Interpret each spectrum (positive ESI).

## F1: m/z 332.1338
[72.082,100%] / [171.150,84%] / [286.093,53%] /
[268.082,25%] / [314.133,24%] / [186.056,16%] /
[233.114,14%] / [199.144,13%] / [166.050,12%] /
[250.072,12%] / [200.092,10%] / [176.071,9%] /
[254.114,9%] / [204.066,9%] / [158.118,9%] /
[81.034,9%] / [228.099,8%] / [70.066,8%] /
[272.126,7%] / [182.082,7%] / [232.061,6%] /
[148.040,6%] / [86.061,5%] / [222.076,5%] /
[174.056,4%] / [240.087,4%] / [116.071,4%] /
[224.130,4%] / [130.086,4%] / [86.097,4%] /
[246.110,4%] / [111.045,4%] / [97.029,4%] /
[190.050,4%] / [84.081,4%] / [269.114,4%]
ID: Neutral losses: C2H6O to 286.093. Best ion formula, uncertain: C14H22NO8+. Another ion of the same compound would help confirm this. tR 311 s.

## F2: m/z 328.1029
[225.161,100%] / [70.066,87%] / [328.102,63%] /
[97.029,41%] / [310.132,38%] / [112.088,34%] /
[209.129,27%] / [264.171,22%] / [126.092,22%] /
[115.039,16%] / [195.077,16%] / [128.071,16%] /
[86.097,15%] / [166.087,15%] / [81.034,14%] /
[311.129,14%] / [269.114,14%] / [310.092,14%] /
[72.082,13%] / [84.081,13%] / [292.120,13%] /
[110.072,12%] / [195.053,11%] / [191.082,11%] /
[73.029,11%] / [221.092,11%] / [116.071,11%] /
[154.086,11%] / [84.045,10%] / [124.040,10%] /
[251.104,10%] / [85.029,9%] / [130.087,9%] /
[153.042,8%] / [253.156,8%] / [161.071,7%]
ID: Best ion formula, uncertain: C14H18NO8+. The call may need more than this one scan. tR 311 s.

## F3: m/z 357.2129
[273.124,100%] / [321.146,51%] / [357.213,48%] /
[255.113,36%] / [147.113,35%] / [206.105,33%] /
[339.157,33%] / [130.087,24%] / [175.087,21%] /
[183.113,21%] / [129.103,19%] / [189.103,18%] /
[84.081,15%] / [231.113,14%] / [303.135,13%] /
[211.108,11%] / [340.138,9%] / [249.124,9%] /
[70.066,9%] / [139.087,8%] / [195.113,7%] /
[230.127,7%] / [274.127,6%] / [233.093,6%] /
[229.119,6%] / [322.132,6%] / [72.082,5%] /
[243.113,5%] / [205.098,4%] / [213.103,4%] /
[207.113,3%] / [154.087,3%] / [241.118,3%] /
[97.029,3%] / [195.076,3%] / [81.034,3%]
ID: Low-mass fragments fit 147.113 C6H15N2O2+, 139.087 C7H11N2O+, 130.087 C6H12NO2+, 129.103 C6H13N2O+, 84.081 C5H10N+, 72.082 C4H10N+, 70.066 C4H8N+. tR 311 s.

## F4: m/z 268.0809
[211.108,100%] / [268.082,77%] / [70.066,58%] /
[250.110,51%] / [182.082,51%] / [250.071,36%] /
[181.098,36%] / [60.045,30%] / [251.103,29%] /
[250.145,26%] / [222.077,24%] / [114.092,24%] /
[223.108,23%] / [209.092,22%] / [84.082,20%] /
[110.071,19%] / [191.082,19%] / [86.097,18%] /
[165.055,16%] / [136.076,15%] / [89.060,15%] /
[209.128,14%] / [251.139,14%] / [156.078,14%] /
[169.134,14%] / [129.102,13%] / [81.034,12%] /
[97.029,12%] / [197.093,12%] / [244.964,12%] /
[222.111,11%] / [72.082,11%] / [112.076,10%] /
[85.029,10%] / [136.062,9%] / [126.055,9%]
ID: Neutral losses: H2O to 250.071, CH2O2 to 222.077, C3H2O3 to 182.082. Low-mass fragments fit 156.078 C6H10N3O2+, 114.092 C6H12NO+, 110.071 C5H8N3+, 89.060 C4H9O2+, 86.097 C5H12N+, 84.082 C5H10N+, 70.066 C4H8N+, 60.045 C2H6NO+. Commonly read as 110.071 (histidine immonium), 86.097 (leucine or isoleucine immonium), 84.082 (lysine or pipecolate immonium), though other structures fit. tR 312 s.

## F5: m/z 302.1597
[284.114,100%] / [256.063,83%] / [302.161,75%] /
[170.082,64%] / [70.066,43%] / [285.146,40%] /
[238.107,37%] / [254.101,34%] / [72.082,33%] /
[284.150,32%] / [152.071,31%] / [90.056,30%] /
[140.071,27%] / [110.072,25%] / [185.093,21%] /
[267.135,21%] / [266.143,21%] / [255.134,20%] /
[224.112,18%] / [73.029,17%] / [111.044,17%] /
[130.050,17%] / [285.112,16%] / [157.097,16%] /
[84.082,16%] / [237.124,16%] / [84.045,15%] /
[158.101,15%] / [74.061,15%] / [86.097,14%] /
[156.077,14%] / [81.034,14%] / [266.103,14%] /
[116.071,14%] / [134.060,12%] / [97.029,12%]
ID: Neutral losses: H2O to 284.150. Composition C14H24NO6+; not identified further. A better scan would help confirm this. tR 312 s.

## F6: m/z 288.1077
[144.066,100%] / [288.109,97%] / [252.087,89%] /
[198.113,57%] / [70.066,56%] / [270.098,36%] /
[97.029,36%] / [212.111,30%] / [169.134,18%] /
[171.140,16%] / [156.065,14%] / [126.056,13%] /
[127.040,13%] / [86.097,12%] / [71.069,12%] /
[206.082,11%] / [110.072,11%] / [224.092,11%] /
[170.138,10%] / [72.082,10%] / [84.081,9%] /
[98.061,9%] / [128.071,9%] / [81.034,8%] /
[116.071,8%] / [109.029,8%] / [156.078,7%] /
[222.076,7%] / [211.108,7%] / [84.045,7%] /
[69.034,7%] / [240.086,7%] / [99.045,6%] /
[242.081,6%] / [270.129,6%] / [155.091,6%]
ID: Neutral losses: H2O to 270.098, C6H10O5 to 126.056. Fragment formulas: 198.113 C10H16NO3+, 144.066 C6H10NO3+, 70.066 C4H8N+. Best ion formula, uncertain: C12H18NO7+. tR 312 s.

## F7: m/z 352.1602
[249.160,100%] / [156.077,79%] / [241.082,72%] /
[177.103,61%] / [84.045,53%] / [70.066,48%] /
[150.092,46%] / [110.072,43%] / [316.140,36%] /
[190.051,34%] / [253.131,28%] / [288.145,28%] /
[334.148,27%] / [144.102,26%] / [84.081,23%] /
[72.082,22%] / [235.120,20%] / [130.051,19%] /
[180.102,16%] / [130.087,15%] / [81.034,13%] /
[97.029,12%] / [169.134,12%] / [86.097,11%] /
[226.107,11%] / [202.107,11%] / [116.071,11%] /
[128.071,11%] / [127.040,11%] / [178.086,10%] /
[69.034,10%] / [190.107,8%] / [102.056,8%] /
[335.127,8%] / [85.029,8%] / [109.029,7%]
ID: Neutral losses: 2 H2O to 316.140, CH2O2 + H2O to 288.145. Low-mass fragments fit 156.077 C6H10N3O2+, 150.092 C9H12NO+, 144.102 C7H14NO2+, 110.072 C5H8N3+, 84.081 C5H10N+, 84.045 C4H6NO+, 72.082 C4H10N+, 70.066 C4H8N+. Commonly read as 110.072 (histidine immonium), 84.081 (lysine or pipecolate immonium), 84.045 (glutamate or glutamine fragment), though other structures fit. tR 312 s.

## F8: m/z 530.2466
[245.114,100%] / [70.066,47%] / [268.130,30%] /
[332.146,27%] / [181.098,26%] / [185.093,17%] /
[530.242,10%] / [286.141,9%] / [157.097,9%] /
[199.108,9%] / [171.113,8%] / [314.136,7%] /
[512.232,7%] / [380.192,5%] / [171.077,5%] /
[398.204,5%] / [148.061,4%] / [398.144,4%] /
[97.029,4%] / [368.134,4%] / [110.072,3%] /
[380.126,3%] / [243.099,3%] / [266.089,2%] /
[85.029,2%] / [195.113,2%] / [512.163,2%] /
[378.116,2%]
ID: Ranked ion formulas (unconfirmed): C20H41N3O11P+ (score 0.62, explains 90%). If right, neutral C20H40N3O11P, [M+H]+. If C20H41N3O11P+: fragment formulas: 332.146 C13H22N3O7+, 268.130 C12H18N3O4+, 245.114 C10H17N2O5+, 70.066 C4H8N+. tR 312 s.

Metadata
Source given for the study: cereal vinegar sediment (food)
Mass spectrometer: Q Exactive HF-X
This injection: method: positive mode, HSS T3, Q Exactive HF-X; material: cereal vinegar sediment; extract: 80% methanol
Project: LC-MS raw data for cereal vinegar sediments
Tags: cereal vinegar sediment, LC-MS
MassIVE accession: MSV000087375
